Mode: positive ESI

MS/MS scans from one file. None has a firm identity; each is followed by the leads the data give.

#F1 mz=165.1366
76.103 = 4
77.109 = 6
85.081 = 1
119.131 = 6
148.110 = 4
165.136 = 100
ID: Mass differences fit NH3 to 148.110, CH2O2 to 119.131.

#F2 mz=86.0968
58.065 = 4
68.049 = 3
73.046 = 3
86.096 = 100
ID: Likely formula C5H11N ([M+H]+, ion C5H12N+).

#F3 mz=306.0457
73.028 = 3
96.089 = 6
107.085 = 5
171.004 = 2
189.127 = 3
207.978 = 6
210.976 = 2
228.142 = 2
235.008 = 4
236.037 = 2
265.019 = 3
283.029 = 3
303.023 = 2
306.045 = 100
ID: Low-mass fragments fit 73.028 C3H5O2+.
